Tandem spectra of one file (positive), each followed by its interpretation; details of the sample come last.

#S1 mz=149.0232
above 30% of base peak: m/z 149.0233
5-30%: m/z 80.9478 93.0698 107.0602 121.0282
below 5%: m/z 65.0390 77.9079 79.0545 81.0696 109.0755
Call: Composition C8H5O3+; not identified further. RT = 7.7 min

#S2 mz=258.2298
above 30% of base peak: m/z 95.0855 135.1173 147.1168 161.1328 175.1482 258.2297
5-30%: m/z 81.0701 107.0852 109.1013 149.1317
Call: Tentative composition C19H29+. The selected precursor is its M+1 isotope peak. RT = 5.9 min

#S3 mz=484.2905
above 30% of base peak: m/z 255.2103 [C19H27+] 273.2215 [C19H29O+]
5-30%: m/z 141.0181 [C6H5O4+] 145.1011 [C11H13+] 163.1835 199.1487 [C15H19+] 291.2312 [C19H31O2+] 324.9156 441.7101 465.4498
Call: [M+NH4]+ of C25H38O8; probably Androsterone glucuronide, CC12CCC3C(CCC4CC(OC5OC(C(=O)O)C(O)C(O)C5O)CCC43C)C1CCC2=O or a near isomer. RT = 4.5 min.
Chance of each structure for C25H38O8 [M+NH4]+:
Androsterone glucuronide, CC12CCC3C(CCC4CC(OC5OC(C(=O)O)C(O)C(O)C5O)CCC43C)C1CCC2=O, p=0.72
5alpha-dihydrotestosterone 17-O-(beta-glucuronate), CC12CCC(=O)CC1CCC1C2CCC2(C)C(OC3OC(C(=O)O)C(O)C(O)C3O)CCC12, p=0.05
not listed, p=0.23

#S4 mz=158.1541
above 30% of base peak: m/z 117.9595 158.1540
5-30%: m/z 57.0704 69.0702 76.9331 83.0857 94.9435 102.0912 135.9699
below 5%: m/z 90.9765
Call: C9H20NO+; most likely C9H19NO as [M+H]+. No structure assigned. RT = 5.8 min

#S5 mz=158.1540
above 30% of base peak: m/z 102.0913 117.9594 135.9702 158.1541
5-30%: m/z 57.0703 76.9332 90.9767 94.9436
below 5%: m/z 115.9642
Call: C9H20NO+; most likely C9H19NO as [M+H]+. No structure assigned. RT = 8.3 min

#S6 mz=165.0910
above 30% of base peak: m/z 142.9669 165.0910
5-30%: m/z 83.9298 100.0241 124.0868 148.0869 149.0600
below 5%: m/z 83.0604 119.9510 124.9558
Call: Tentative composition C10H13O2+. RT = 5.2 min

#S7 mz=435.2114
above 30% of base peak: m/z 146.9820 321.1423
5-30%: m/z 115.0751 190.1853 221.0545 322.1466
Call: C18H37NaO8P+; most likely C18H37O8P as [M+Na]+. No structure assigned. RT = 6.2 min

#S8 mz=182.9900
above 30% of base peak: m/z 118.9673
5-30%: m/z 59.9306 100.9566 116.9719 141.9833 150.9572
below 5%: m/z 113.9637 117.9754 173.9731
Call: Reads as inorganic or metal-containing ion. RT = 9.1 min

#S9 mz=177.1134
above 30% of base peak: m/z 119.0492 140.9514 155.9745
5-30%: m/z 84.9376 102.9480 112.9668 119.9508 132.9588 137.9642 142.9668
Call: Tentative composition C9H13N4+. A better scan would help confirm this. Some main peaks are unassigned, so the spectrum may be mixed. RT = 12.0 min

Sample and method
Organism: Homo sapiens
MS platform: Q Exactive
Preparation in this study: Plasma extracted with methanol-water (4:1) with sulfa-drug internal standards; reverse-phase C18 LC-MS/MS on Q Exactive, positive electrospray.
Sample: sampling clock time: 11:15; time: Visit2; method: C18 positive mode Q Exactive; extract: methanol-water (4:1); material: blood plasma; clinical group: sleep deprivation
Study: ONR Primary - Human-Plasma
